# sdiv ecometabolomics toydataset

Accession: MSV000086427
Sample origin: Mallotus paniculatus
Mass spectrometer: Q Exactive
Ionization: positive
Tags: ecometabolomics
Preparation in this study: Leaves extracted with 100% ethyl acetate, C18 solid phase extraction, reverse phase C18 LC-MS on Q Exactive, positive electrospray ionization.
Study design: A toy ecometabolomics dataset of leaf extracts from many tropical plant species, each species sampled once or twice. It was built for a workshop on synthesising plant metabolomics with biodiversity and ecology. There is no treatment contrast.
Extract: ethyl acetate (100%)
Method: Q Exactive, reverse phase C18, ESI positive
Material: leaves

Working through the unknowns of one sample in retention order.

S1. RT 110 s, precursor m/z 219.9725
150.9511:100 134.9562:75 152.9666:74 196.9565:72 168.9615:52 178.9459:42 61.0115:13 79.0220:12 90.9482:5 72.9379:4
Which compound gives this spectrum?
Reads as inorganic or metal-containing ion. Estimated probability 0.80.

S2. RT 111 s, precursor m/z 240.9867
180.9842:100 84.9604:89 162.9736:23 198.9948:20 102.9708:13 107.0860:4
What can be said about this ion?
Reads as inorganic or metal-containing ion. Estimated probability 0.80.

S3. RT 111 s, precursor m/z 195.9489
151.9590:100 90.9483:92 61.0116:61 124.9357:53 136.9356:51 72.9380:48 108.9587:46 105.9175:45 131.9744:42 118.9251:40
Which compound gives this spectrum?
Reads as inorganic or metal-containing ion. Estimated probability 0.80.

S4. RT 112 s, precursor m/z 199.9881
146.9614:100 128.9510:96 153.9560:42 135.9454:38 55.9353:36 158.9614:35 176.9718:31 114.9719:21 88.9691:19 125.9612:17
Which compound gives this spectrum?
Reads as inorganic or metal-containing ion. Estimated probability 0.80.

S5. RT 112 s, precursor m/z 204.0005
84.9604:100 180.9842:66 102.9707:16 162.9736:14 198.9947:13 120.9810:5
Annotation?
Reads as inorganic or metal-containing ion. Estimated probability 0.80.

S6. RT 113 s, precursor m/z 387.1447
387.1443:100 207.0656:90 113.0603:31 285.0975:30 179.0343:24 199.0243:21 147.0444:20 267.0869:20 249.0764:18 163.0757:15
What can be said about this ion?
C21H23O7+; most likely C21H22O7 as [M+H]+. No structure assigned. Estimated probability 0.74.
Peak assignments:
  113.0603 C6H9O2+
  147.0444 C9H7O2+
  163.0757 C10H11O2+
  179.0343 C9H7O4+
  199.0243 C8H7O6+ (loss of C13H16O)
  207.0656 C11H11O4+ (loss of C10H12O3)
  249.0764 C13H13O5+ (loss of C8H10O2)
  267.0869 C13H15O6+ (loss of C8H8O)
  285.0975 C13H17O7+ (loss of C8H6)
  387.1443 C21H23O7+ precursor

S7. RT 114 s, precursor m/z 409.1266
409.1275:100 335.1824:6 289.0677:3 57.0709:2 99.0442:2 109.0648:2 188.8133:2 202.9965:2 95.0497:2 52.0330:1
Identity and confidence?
Ion formula probably C21H22NaO7+. Estimated probability 0.79.
Peak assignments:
  57.0709 C4H9+
  95.0497 C6H7O+
  99.0442 C5H7O2+
  109.0648 C7H9O+
  289.0677 C13H14NaO6+ (loss of C8H8O)
  409.1275 C21H22NaO7+ precursor

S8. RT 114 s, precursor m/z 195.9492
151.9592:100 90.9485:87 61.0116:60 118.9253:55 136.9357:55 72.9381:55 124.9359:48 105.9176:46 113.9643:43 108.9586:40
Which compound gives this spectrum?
Reads as inorganic or metal-containing ion. Estimated probability 0.80.

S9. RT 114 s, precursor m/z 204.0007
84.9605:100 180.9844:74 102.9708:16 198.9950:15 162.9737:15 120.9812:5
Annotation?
Reads as inorganic or metal-containing ion. Estimated probability 0.80.

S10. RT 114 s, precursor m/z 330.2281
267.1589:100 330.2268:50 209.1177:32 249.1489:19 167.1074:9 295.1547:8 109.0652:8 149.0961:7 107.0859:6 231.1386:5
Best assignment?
[M+NH4]+ of C17H28O5, probably Arteether, CCOC1OC2OC3(C)CCC4C(C)CCC(C1C)C24OO3. Likely class: Prenol lipids. Estimated probability 0.84.
Peak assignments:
  107.0859 C8H11+
  109.0652 C7H9O+
  149.0961 C10H13O+ (loss of C7H19NO4)
  167.1074 C10H15O2+ (loss of C7H17NO3)
  231.1386 C15H19O2+ (loss of C2H13NO3)
  249.1489 C15H21O3+ (loss of C2H11NO2)
  267.1589 C15H23O4+ from *C1OC2OC3(C)CCC4C(C)CCC(C1C)C24OO3
  330.2268 C17H32NO5+ precursor
Structure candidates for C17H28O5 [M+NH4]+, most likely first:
  Arteether, CCOC1OC2OC3(C)CCC4C(C)CCC(C1C)C24OO3, p=0.84
  not listed, p=0.16

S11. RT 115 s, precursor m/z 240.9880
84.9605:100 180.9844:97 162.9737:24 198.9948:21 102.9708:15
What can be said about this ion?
Reads as inorganic or metal-containing ion. Estimated probability 0.80.

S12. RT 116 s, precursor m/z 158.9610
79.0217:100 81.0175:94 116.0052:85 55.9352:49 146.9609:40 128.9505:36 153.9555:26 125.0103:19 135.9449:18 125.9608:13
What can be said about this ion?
Reads as inorganic or metal-containing ion. Estimated probability 0.80.

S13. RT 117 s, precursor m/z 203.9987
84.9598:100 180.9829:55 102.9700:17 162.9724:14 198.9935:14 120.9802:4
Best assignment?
Reads as inorganic or metal-containing ion. Estimated probability 0.80.

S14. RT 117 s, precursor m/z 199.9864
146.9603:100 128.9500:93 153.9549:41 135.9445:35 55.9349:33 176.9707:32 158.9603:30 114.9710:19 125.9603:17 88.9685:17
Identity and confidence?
Reads as inorganic or metal-containing ion. Estimated probability 0.80.

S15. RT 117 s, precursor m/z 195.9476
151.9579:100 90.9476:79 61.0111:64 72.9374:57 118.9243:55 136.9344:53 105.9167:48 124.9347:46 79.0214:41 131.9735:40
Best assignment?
Reads as inorganic or metal-containing ion. Estimated probability 0.80.
